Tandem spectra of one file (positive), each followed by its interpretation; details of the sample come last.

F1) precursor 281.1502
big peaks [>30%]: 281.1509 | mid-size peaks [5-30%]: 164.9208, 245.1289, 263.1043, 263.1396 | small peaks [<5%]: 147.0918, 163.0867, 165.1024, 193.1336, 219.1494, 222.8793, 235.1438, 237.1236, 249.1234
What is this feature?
Losses from the precursor: H2O to 263.1396, 2 H2O to 245.1289. By mass alone: 165.1024 C9H13N2O+, 147.0918 C9H11N2+. It comes off at 0.7 min.

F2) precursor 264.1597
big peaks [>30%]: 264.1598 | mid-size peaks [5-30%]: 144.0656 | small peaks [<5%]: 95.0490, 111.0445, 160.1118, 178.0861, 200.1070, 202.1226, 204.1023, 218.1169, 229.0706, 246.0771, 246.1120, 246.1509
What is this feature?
Best ion formula, uncertain: C15H22NO3+. It comes off at 0.8 min.
Peak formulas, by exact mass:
- 95.0490 = C6H7O+
- 111.0445 = C6H7O2+
- 144.0656 = C6H10NO3+
- 160.1118 = C11H14N+
- 178.0861 = C10H12NO2+ (C5H10O lost)
- 200.1070 = C13H14NO+ (C2H8O2 lost)
- 202.1226 = C13H16NO+ (C2H6O2 lost)
- 204.1023 = C12H14NO2+ (C3H8O lost)
- 218.1169 = C13H16NO2+ (C2H6O lost)
- 264.1598 = precursor

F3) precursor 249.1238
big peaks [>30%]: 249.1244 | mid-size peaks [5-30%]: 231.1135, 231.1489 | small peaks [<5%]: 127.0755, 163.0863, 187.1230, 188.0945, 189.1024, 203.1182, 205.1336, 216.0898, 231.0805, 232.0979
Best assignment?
C13H17N2O3+; most likely C13H16N2O3 as [M+H]+. No structure assigned. It comes off at 0.7 min.
Chance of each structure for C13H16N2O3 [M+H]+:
- Cc1c(N)c(O)c2c(C)c3n(c2c1O)CCC3O, p=5%
- Cc1c(CO)c2c(n1C)C(=O)C=C(N(C)C)C2=O, p=5%
- CC1=C(N2CC2)C(=O)C(CCO)=C(N2CC2)C1=O, p=3%
- other, p=87%
Peak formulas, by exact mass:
- 187.1230 = C12H15N2+ (CH2O3 lost)
- 189.1024 = C11H13N2O+ (C2H4O2 lost)
- 203.1182 = C12H15N2O+ (CH2O2 lost)
- 205.1336 = C12H17N2O+ (CO2 lost)
- 231.1135 = C13H15N2O2+ (H2O lost)
- 249.1244 = precursor

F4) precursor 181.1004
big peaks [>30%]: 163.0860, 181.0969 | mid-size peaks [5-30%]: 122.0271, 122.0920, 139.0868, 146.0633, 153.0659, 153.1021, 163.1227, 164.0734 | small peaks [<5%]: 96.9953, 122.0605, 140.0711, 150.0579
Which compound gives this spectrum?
Best ion formula, uncertain: C6H17N2O2S+. A better scan would help confirm this. It comes off at 0.7 min.

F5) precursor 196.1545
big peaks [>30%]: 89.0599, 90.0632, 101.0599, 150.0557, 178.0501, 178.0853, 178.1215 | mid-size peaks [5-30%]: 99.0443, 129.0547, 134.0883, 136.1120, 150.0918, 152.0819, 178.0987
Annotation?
Best ion formula, uncertain: C8H22NO4+. It comes off at 1.0 min.

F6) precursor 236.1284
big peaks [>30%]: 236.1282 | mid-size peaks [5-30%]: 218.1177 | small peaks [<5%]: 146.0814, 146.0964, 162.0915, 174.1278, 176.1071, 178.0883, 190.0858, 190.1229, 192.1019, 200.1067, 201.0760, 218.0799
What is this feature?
C13H18NO3+; most likely C13H17NO3 as [M+H]+. No structure assigned. It comes off at 1.0 min.
Chance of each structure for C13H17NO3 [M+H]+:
- Virosine B, O=C1C=C2CC3C(O)CC2(O1)C1CCCCN31, p=17%
- O=C1C=C2CC(O)C3CC2(O1)C1CCCCN31, p=4%
- O=C1C=C2C(O)CC3CC2(O1)C1CCCCN31, p=3%
- other, p=76%
Peak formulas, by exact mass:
- 146.0814 = C6H12NO3+ (C7H6 lost)
- 146.0964 = C10H12N+ (C3H6O3 lost)
- 162.0915 = C10H12NO+ (C3H6O2 lost)
- 174.1278 = C12H16N+ (CH2O3 lost)
- 176.1071 = C11H14NO+ (C2H4O2 lost)
- 190.0858 = C11H12NO2+ (C2H6O lost)
- 190.1229 = C12H16NO+ (CH2O2 lost)
- 192.1019 = C11H14NO2+ (C2H4O lost)
- 200.1067 = C13H14NO+ (2 H2O lost)
- 218.1177 = C13H16NO2+ (H2O lost)
- 236.1282 = precursor

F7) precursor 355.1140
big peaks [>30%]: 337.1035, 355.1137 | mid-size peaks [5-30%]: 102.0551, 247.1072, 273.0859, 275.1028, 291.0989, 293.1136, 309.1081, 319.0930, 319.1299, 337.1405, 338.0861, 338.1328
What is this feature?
C15H19N2O8+; most likely C15H18N2O8 as [M+H]+. No structure assigned. It comes off at 1.0 min.
Peak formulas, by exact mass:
- 102.0551 = C4H8NO2+
- 247.1072 = C13H15N2O3+
- 275.1028 = C14H15N2O4+ (CH4O4 lost)
- 291.0989 = C14H15N2O5+ (CH2O2 + H2O lost)
- 293.1136 = C14H17N2O5+ (CH2O3 lost)
- 309.1081 = C14H17N2O6+ (CH2O2 lost)
- 319.0930 = C15H15N2O6+ (2 H2O lost)
- 337.1035 = C15H17N2O7+ (H2O lost)
- 355.1137 = precursor

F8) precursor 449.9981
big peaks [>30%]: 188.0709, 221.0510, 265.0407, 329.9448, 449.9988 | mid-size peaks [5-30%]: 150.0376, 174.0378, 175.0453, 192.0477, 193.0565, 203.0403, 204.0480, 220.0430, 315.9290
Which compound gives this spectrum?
Ranked ion formulas (unconfirmed): C18H13ClN3O5S2+ (94% of fragment height). It comes off at 1.4 min.

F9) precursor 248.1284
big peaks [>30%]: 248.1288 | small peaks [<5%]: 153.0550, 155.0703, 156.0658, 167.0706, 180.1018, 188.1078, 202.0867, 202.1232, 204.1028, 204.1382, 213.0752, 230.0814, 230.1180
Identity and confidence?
Ion formula C14H18NO3+; adduct and structure open. It comes off at 1.1 min.
Peak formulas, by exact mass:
- 153.0550 = C8H9O3+ (C6H9N lost)
- 155.0703 = C8H11O3+ (C6H7N lost)
- 156.0658 = C7H10NO3+ (C7H8 lost)
- 167.0706 = C9H11O3+ (C5H7N lost)
- 180.1018 = C10H14NO2+ (C4H4O lost)
- 188.1078 = C12H14NO+ (C2H4O2 lost)
- 202.0867 = C12H12NO2+ (C2H6O lost)
- 202.1232 = C13H16NO+ (CH2O2 lost)
- 204.1028 = C12H14NO2+ (C2H4O lost)
- 204.1382 = C13H18NO+ (CO2 lost)
- 230.1180 = C14H16NO2+ (H2O lost)
- 248.1288 = precursor

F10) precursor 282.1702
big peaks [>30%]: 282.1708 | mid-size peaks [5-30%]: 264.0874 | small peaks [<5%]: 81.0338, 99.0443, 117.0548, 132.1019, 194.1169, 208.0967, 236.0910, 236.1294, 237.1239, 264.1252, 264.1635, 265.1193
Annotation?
Ion formula C15H24NO4+; adduct and structure open. It comes off at 1.0 min.
Peak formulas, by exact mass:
- 81.0338 = C5H5O+
- 99.0443 = C5H7O2+
- 117.0548 = C5H9O3+
- 132.1019 = C6H14NO2+
- 194.1169 = C11H16NO2+ (C4H8O2 lost)
- 208.0967 = C11H14NO3+ (C4H10O lost)
- 236.1294 = C13H18NO3+ (C2H6O lost)
- 282.1708 = precursor

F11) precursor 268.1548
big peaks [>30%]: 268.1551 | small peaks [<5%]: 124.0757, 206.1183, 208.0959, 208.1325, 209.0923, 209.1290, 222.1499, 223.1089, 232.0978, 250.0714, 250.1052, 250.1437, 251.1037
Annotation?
Best ion formula, uncertain: C14H22NO4+. A better scan would help confirm this. It comes off at 0.9 min.

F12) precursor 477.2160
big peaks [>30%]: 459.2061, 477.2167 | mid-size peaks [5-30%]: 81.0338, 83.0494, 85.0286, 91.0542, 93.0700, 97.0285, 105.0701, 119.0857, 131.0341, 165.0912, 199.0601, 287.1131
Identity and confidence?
Ranked ion formulas (unconfirmed): C22H37O9S+ (100% of fragment height). Losses from the precursor: H2O to 459.2061. By mass alone: 165.0912 C10H13O2+, 131.0341 C5H7O4+, 119.0857 C9H11+, 105.0701 C8H9+, 97.0285 C5H5O2+, 93.0700 C7H9+, 91.0542 C7H7+, 85.0286 C4H5O2+, 83.0494 C5H7O+, 81.0338 C5H5O+. Often a marker: 91.0542 (benzyl or tropylium); isomers are possible. It comes off at 0.9 min.

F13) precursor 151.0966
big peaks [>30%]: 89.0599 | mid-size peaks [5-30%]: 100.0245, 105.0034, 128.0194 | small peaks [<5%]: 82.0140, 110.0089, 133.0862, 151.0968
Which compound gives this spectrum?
[M+H]+ of C6H14O4, probably Triethylene glycol, OCCOCCOCCO. Class: Organooxygen compounds. It comes off at 1.1 min.
Chance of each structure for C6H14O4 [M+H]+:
- Triethylene glycol, OCCOCCOCCO, p=80%
- other, p=20%
Peak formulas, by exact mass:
- 89.0599 = C4H9O2+ (C2H6O2 lost)
- 151.0968 = precursor

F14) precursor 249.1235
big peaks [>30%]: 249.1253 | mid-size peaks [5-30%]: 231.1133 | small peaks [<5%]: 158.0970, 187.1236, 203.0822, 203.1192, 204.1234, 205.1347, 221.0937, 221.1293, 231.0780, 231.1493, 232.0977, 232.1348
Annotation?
Ranked ion formulas (unconfirmed): C13H17N2O3+ (56% of fragment height). The first would be C13H16N2O3 as [M+H]+. Under C13H17N2O3+: assigned ions: 232.0977 C13H14NO3+, 231.1133 C13H15N2O2+, 221.1293 C12H17N2O2+, 205.1347 C12H17N2O+, 203.1192 C12H15N2O+, 203.0822 C11H11N2O2+, 187.1236 C12H15N2+, 158.0970 C11H12N+. Losses from the precursor: H2O to 231.1133, CO2 to 205.1347, CH2O2 to 203.1192, C2H6O to 203.0822. It comes off at 1.3 min.

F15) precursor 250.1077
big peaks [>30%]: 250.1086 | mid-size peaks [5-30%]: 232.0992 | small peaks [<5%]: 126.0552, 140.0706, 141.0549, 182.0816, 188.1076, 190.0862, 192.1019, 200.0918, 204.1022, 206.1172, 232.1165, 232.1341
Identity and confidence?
Ion formula C13H16NO4+; adduct and structure open. It comes off at 0.9 min.
Peak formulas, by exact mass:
- 126.0552 = C6H8NO2+
- 140.0706 = C7H10NO2+
- 141.0549 = C7H9O3+
- 182.0816 = C9H12NO3+ (C4H4O lost)
- 188.1076 = C12H14NO+ (CH2O3 lost)
- 190.0862 = C11H12NO2+ (C2H4O2 lost)
- 192.1019 = C11H14NO2+ (C2H2O2 lost)
- 200.0918 = C9H14NO4+ (C4H2 lost)
- 204.1022 = C12H14NO2+ (CH2O2 lost)
- 206.1172 = C12H16NO2+ (CO2 lost)
- 250.1086 = precursor

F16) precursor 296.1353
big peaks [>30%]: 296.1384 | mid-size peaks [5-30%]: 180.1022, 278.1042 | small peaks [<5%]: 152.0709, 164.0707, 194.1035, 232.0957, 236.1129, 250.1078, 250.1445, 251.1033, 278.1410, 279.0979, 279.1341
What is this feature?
Unassigned. It comes off at 1.1 min.

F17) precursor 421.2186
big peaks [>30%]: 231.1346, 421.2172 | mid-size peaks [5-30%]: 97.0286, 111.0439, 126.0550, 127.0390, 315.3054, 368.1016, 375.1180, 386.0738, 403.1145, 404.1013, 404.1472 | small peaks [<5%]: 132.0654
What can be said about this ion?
Ranked ion formulas (unconfirmed): C18H33N2O9+ (59% of fragment height). By mass alone: 132.0654 C5H10NO3+, 127.0390 C6H7O3+, 126.0550 C6H8NO2+, 111.0439 C6H7O2+, 97.0286 C5H5O2+. It comes off at 1.0 min.

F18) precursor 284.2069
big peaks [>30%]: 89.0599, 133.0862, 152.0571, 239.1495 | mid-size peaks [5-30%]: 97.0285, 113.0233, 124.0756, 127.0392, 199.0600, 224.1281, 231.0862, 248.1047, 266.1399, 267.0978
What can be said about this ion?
Best ion formula, uncertain: C12H30NO6+. It comes off at 1.0 min.
Chance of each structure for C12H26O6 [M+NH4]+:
- 3,6,9,12,15-Pentaoxaheptadecan-1-ol, CCOCCOCCOCCOCCOCCO, p=25%
- other, p=75%
Peak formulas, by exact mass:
- 89.0599 = C4H9O2+
- 97.0285 = C5H5O2+
- 113.0233 = C5H5O3+
- 127.0392 = C6H7O3+
- 133.0862 = C6H13O3+
- 239.1495 = C10H23O6+ (C2H7N lost)

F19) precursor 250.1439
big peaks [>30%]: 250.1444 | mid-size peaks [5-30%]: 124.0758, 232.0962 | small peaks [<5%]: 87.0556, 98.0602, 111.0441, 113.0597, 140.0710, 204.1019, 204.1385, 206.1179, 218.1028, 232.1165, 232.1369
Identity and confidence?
Ion formula C14H20NO3+; adduct and structure open. It comes off at 1.2 min.
Peak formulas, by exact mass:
- 98.0602 = C5H8NO+
- 111.0441 = C6H7O2+
- 113.0597 = C6H9O2+
- 124.0758 = C7H10NO+
- 140.0710 = C7H10NO2+
- 204.1019 = C12H14NO2+ (C2H6O lost)
- 204.1385 = C13H18NO+ (CH2O2 lost)
- 206.1179 = C12H16NO2+ (C2H4O lost)
- 250.1444 = precursor

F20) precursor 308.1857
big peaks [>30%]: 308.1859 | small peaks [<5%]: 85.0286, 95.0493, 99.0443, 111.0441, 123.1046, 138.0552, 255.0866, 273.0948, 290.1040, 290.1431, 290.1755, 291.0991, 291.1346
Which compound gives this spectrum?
Best ion formula, uncertain: C17H26NO4+. It comes off at 1.1 min.
Chance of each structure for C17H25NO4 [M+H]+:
- Ibopamine, CNCCc1ccc(OC(=O)C(C)C)c(OC(=O)C(C)C)c1, p=23%
- other, p=77%
Peak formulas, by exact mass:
- 85.0286 = C4H5O2+
- 95.0493 = C6H7O+
- 99.0443 = C5H7O2+
- 111.0441 = C6H7O2+
- 138.0552 = C7H8NO2+
- 290.1755 = C17H24NO3+ (H2O lost)
- 308.1859 = precursor

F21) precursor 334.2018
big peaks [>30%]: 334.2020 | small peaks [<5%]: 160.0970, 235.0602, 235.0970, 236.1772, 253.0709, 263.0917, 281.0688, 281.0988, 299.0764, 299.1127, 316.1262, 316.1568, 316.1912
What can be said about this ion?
Best ion formula, uncertain: C19H28NO4+. A better scan would help confirm this. It comes off at 0.8 min.

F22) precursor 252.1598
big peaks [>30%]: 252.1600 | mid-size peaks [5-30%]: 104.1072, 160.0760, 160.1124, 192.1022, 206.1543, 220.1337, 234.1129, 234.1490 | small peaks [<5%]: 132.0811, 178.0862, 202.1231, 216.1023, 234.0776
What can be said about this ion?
C14H22NO3+; most likely C14H21NO3 as [M+H]+. No structure assigned. It comes off at 0.7 min.
Peak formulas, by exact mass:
- 104.1072 = C5H14NO+
- 132.0811 = C9H10N+
- 160.1124 = C11H14N+ (C3H8O3 lost)
- 178.0862 = C10H12NO2+ (C4H10O lost)
- 192.1022 = C11H14NO2+ (C3H8O lost)
- 202.1231 = C13H16NO+ (CH6O2 lost)
- 206.1543 = C13H20NO+ (CH2O2 lost)
- 220.1337 = C13H18NO2+ (CH4O lost)
- 234.1490 = C14H20NO2+ (H2O lost)
- 252.1600 = precursor

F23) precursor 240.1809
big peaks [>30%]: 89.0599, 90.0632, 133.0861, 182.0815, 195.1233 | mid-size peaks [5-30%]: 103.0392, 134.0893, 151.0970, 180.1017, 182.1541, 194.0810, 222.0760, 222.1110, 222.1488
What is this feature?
[M+NH4]+ of C10H22O5, probably 3,6,9,12-Tetraoxatetradecan-1-ol, CCOCCOCCOCCOCCO. Class: Organooxygen compounds. A better scan would help confirm this. It comes off at 0.8 min.
Chance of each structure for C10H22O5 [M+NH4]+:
- 3,6,9,12-Tetraoxatetradecan-1-ol, CCOCCOCCOCCOCCO, p=72%
- other, p=28%
Peak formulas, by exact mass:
- 89.0599 = C4H9O2+
- 103.0392 = C4H7O3+
- 151.0970 = C6H15O4+ (C4H11NO lost)
- 195.1233 = C8H19O5+ (C2H7N lost)

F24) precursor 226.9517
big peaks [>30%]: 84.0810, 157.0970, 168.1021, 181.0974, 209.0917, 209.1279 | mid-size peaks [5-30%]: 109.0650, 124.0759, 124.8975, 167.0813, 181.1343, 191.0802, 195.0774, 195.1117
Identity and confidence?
Reads as inorganic or metal-containing ion. A better scan would help confirm this. It comes off at 0.7 min.

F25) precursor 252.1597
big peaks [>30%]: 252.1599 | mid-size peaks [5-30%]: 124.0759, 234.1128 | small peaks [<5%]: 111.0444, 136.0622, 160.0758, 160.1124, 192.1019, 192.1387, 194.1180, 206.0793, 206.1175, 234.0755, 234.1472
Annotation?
Best ion formula, uncertain: C14H22NO3+. It comes off at 1.1 min.

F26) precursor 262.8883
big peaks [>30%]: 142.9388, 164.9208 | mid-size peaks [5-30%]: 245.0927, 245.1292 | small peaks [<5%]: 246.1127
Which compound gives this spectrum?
Reads as inorganic or metal-containing ion. It comes off at 0.8 min.

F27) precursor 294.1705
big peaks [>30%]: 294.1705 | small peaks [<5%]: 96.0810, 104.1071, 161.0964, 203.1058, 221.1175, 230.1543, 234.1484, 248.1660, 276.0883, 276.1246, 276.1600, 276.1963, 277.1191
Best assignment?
Best ion formula, uncertain: C16H24NO4+. It comes off at 0.7 min.
Peak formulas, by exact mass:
- 96.0810 = C6H10N+
- 104.1071 = C5H14NO+
- 161.0964 = C11H13O+
- 221.1175 = C13H17O3+ (C3H7NO lost)
- 230.1543 = C15H20NO+ (CH2O2 + H2O lost)
- 234.1484 = C14H20NO2+ (C2H4O2 lost)
- 276.1600 = C16H22NO3+ (H2O lost)
- 294.1705 = precursor

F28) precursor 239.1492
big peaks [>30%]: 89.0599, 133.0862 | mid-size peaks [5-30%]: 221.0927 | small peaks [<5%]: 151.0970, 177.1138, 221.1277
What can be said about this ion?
[M+H]+ of C10H22O6, probably pentaethylene glycol, OCCOCCOCCOCCOCCO. Class: Organooxygen compounds. It comes off at 1.0 min.
Chance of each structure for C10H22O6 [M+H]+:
- pentaethylene glycol, OCCOCCOCCOCCOCCO, p=84%
- other, p=16%
Peak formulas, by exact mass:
- 89.0599 = C4H9O2+
- 133.0862 = C6H13O3+

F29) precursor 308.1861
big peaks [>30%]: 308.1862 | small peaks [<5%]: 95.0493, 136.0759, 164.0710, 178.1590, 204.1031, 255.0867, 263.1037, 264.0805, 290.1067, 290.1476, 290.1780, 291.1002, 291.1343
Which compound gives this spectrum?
Best ion formula, uncertain: C17H26NO4+. A better scan would help confirm this. It comes off at 0.8 min.

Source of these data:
Source given for the study: Ocean Environmental Samples
Mass spectrometer: Q Exactive
Method: Q Exactive LC-MS
Title: 220420 PlumesBlooms EnvMetabOrbi
MassIVE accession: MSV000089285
